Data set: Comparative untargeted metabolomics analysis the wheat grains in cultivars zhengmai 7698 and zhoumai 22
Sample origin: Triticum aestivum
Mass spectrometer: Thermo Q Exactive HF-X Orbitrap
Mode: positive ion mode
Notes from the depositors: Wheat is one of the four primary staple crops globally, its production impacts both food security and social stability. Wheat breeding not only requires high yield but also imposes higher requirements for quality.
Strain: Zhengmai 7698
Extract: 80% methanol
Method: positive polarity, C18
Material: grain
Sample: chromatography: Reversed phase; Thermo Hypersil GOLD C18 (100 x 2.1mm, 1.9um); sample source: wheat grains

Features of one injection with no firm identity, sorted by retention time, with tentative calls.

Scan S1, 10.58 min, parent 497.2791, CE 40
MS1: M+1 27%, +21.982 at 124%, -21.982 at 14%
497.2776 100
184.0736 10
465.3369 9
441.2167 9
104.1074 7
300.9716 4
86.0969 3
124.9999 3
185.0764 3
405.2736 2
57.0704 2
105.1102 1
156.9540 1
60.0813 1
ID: Neutral losses: C4H8 to 441.2167. Fragments with one fitting formula: 104.1074 C5H14NO+, 86.0969 C5H12N+, 60.0813 C3H10N+, 57.0704 C4H9+. No confident formula. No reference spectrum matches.

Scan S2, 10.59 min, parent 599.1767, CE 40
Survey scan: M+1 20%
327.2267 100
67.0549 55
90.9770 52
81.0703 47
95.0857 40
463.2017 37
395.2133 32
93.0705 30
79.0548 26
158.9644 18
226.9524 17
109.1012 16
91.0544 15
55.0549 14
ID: Fragments with one fitting formula: 109.1012 C8H13+, 95.0857 C7H11+, 93.0705 C7H9+, 91.0544 C7H7+, 81.0703 C6H9+, 79.0548 C6H7+, 67.0549 C5H7+, 55.0549 C4H7+. No confident formula. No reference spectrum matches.

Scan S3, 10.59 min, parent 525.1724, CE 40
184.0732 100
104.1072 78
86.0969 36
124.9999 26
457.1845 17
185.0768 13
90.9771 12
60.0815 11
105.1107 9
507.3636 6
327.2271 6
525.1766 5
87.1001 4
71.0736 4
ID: Fragments with one fitting formula: 104.1072 C5H14NO+, 86.0969 C5H12N+, 60.0815 C3H10N+. No confident formula. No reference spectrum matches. The spectrum may be mixed.

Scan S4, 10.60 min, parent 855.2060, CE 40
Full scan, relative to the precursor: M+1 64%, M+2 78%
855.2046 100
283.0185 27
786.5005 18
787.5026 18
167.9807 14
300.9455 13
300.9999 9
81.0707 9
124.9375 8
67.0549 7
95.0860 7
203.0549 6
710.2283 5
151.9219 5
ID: Fragments with one fitting formula: 95.0860 C7H11+, 81.0707 C6H9+, 67.0549 C5H7+. No confident formula. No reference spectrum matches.

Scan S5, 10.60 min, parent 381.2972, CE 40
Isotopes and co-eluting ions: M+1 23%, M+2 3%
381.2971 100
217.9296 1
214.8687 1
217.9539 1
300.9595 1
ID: Composition C21H42NaO4+; not identified further. This ion alone may not settle the call.

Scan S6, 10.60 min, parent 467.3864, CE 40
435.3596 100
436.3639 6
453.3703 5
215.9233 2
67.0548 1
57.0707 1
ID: Tentative formulas, best first: C27H51N2O4+ (79% of fragment height). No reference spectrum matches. The spectrum may be mixed.

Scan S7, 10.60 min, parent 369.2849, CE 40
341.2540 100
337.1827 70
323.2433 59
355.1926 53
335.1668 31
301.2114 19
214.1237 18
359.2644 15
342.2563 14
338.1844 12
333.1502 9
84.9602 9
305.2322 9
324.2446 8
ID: Neutral losses: C2H4 to 341.2540, C2H6O to 323.2433. No confident formula. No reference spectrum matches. The spectrum may be mixed.

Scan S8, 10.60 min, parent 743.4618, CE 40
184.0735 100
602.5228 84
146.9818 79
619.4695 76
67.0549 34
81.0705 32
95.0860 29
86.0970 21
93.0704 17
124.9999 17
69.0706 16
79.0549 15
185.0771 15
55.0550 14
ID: Fragments with one fitting formula: 95.0860 C7H11+, 93.0704 C7H9+, 86.0970 C5H12N+, 81.0705 C6H9+, 79.0549 C6H7+, 69.0706 C5H9+, 67.0549 C5H7+, 55.0550 C4H7+. No confident formula. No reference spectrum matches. The spectrum may be mixed.

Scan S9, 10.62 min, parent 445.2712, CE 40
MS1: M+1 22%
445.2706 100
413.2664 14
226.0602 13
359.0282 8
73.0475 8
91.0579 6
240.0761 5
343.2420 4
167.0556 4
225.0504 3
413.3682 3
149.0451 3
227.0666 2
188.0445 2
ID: C28H38NaO3+; most likely C28H38O3 as [M+Na]+. No structure assigned.

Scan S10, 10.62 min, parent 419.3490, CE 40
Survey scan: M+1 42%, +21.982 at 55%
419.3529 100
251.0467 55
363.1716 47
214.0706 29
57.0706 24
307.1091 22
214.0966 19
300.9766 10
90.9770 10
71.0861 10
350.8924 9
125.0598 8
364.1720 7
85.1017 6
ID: Fragments with one fitting formula: 85.1017 C6H13+, 71.0861 C5H11+, 57.0706 C4H9+. No confident formula. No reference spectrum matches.

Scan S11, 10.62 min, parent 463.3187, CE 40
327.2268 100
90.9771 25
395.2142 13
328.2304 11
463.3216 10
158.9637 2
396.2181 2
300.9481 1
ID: Composition C29H44NaO3+; not identified further. This ion alone may not settle the call. The spectrum may be mixed.

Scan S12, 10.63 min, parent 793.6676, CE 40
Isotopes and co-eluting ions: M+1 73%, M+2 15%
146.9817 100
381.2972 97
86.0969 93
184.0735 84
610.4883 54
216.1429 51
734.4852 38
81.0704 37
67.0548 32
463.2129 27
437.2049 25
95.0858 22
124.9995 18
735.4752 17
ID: Fragments with one fitting formula: 95.0858 C7H11+, 86.0969 C5H12N+, 81.0704 C6H9+, 67.0548 C5H7+. No confident formula. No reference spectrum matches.

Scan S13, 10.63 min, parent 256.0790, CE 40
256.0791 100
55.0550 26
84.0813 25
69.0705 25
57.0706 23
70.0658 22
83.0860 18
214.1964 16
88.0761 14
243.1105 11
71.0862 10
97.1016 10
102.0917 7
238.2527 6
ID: Tentative formulas, best first: C15H14NOS+ (85% of fragment height); C9H15NNaO6+ (85% of fragment height). The first would be C15H13NOS as [M+H]+. Under C15H14NOS+: fragments: 70.0658 C4H8N+, 69.0705 C5H9+, 55.0550 C4H7+. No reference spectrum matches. The spectrum may be mixed.

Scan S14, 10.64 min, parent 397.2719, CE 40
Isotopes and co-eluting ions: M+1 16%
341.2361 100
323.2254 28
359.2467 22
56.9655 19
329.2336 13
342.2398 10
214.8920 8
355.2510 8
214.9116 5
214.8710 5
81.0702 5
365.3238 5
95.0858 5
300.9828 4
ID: Composition C21H42KO4+; not identified further. This ion alone may not settle the call. Much of the strong signal is not assigned to this ion.

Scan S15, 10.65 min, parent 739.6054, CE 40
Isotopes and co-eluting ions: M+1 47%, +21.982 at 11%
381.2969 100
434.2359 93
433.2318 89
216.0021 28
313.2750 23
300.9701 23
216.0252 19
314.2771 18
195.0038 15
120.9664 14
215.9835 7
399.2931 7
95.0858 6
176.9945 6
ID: Ion formula probably C42H84NaO8+. Much of the strong signal is not assigned to this ion.

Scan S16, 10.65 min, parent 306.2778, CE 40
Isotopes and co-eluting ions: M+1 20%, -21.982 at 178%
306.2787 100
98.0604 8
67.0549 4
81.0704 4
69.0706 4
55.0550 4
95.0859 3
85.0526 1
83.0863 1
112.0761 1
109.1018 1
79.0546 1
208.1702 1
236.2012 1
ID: C20H36NO+; most likely C20H35NO as [M+H]+. No structure assigned. Confidence 0.73.
Assigned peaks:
- 55.0550 C4H7+
- 67.0549 C5H7+
- 69.0706 C5H9+
- 79.0546 C6H7+
- 81.0704 C6H9+
- 83.0863 C6H11+
- 95.0859 C7H11+
- 98.0604 C5H8NO+
- 109.1018 C8H13+
- 112.0761 C6H10NO+
- 208.1702 C13H22NO+ loss of C7H14
- 236.2012 C15H26NO+ loss of C5H10
- 306.2787 C20H36NO+ precursor
Ranked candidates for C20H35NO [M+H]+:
- 2-[(8Z,11Z)-heptadeca-8,11-dienyl]-4,5-dihydro-1,3-oxazole, CCCCCC=CCC=CCCCCCCCC1=NCCO1 0.30
- not listed 0.70

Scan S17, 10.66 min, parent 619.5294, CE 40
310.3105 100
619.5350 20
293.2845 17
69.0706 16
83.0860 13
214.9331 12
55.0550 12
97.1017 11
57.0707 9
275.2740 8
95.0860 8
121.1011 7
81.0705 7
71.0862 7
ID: Ion formula probably C39H71O5+. This ion alone may not settle the call. Much of the strong signal is not assigned to this ion. The spectrum may be mixed.

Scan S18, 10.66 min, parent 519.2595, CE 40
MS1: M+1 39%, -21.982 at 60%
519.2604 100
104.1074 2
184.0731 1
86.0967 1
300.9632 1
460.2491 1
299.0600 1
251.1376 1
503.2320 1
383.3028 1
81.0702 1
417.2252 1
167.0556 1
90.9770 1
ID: Fragments with one fitting formula: 104.1074 C5H14NO+, 86.0967 C5H12N+, 81.0702 C6H9+. No confident formula. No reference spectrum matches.

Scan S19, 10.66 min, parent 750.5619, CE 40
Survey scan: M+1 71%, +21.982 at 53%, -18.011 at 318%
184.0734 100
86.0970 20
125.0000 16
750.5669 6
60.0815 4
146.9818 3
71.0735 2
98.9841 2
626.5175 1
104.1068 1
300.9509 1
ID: Composition C40H81NO9P+; not identified further. Likely class: Glycerophospholipids. Confidence 1.00.
Assigned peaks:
- 86.0970 C5H12N+
- 125.0000 C2H6O4P+
- 184.0734 C5H15NO4P+
- 750.5669 C40H81NO9P+ precursor

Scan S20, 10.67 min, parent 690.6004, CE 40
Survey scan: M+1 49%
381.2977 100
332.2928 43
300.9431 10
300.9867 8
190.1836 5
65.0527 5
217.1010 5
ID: Ion formula probably C41H81NNaO5+. This ion alone may not settle the call. Confidence 0.77.
Assigned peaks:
- 332.2928 C20H39NNaO+
- 381.2977 C21H42NaO4+

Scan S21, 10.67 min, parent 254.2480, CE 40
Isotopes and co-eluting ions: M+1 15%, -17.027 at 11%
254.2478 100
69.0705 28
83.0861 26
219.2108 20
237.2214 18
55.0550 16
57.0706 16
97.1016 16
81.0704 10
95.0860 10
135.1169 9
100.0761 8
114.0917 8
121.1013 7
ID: C16H32NO+; most likely C16H31NO as [M+H]+. No structure assigned. Likely class: Fatty Acyls. Confidence 0.75.
Assigned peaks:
- 55.0550 C4H7+
- 57.0706 C4H9+
- 69.0705 C5H9+
- 81.0704 C6H9+
- 83.0861 C6H11+
- 95.0860 C7H11+
- 97.1016 C7H13+
- 100.0761 C5H10NO+
- 114.0917 C6H12NO+
- 121.1013 C9H13+
- 135.1169 C10H15+
- 219.2108 C16H27+ loss of H2O + NH3
- 237.2214 C16H29O+ loss of NH3
- 254.2478 C16H32NO+ precursor

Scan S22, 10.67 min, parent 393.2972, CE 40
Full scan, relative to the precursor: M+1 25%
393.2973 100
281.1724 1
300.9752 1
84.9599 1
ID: C22H42NaO4+; most likely C22H42O4 as [M+Na]+. No structure assigned.

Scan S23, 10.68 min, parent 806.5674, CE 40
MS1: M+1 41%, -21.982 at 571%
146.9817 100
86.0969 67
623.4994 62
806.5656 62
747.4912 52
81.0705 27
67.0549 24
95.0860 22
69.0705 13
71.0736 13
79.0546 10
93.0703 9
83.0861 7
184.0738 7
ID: C44H82NNaO8P+; most likely C44H82NO8P as [M+Na]+. No structure assigned. Likely class: Glycerophospholipids. Confidence 0.83.
Assigned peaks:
- 67.0549 C5H7+
- 69.0705 C5H9+
- 79.0546 C6H7+
- 81.0705 C6H9+
- 83.0861 C6H11+
- 86.0969 C5H12N+
- 93.0703 C7H9+
- 95.0860 C7H11+
- 146.9817 C2H5NaO4P+
- 806.5656 C44H82NNaO8P+ precursor

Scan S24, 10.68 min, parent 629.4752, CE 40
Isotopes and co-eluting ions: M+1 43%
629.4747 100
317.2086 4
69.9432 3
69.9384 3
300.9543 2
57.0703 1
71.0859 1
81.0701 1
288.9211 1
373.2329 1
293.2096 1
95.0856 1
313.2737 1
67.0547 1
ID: Ion formula probably C37H66NaO6+.
Assigned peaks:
- 57.0703 C4H9+
- 67.0547 C5H7+
- 71.0859 C5H11+
- 81.0701 C6H9+
- 95.0856 C7H11+
- 293.2096 C16H30NaO3+
- 313.2737 C19H37O3+
- 317.2086 C18H30NaO3+
- 629.4747 C37H66NaO6+ precursor

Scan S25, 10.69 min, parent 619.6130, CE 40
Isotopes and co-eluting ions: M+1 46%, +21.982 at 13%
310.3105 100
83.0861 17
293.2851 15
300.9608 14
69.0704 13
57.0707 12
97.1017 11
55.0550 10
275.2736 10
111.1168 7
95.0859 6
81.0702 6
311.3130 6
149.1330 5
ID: Ion formula probably C40H79N2O2+. Likely class: Fatty Acyls. Confidence 0.80.
Assigned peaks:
- 55.0550 C4H7+
- 57.0707 C4H9+
- 69.0704 C5H9+
- 81.0702 C6H9+
- 83.0861 C6H11+
- 95.0859 C7H11+
- 97.1017 C7H13+
- 111.1168 C8H15+
- 149.1330 C11H17+
- 275.2736 C20H35+
- 293.2851 C20H37O+
- 310.3105 C20H40NO+

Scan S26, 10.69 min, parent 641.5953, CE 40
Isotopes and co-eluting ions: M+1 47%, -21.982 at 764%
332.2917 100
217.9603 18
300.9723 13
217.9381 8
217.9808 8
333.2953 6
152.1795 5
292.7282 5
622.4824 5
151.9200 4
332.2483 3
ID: Ion formula probably C40H78N2NaO2+. This ion alone may not settle the call. Confidence 0.79.
Assigned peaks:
- 332.2917 C20H39NNaO+

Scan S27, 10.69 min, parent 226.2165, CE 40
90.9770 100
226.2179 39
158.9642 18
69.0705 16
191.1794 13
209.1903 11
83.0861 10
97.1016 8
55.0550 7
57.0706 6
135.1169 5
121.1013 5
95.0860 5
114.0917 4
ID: Composition C14H28NO+; not identified further. Much of the strong signal is not assigned to this ion. The spectrum may be mixed.

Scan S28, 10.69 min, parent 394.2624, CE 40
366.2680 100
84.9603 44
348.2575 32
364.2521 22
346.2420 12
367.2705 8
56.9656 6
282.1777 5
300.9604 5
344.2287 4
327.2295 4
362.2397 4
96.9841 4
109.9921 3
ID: Neutral losses: CO to 366.2680, CH2O2 to 348.2575. No confident formula. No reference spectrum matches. The spectrum may be mixed.

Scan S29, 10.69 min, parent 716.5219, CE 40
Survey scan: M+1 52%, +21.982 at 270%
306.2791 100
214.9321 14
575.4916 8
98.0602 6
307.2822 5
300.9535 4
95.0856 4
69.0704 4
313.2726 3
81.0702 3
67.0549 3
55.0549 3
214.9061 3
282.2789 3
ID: C39H75NO8P+; most likely C39H74NO8P as [M+H]+. No structure assigned. Likely class: Glycerophospholipids. Confidence 0.82.
Assigned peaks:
- 69.0704 C5H9+
- 95.0856 C7H11+
- 98.0602 C5H8NO+
- 306.2791 C20H36NO+
Ranked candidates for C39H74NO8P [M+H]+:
- LNAPE 16:0/N-18:2, CCCCCC=CCC=CCCCCCCCC(=O)NCCOP(=O)(O)OCC(O)COC(=O)CCCCCCCCCCCCCCC 0.30
- CCCCCC=CCC=CCCCCCCCC(=O)NCCOP(=O)(O)OCC(COCCCCCCCCCCCCCC)OC(C)=O 0.08
- CCCCCC=CCC=CCCCCCCCCCCCCCCCC(=O)NCCOP(=O)(O)OCC(O)COC(=O)CCCCCCC 0.03
- not listed 0.59
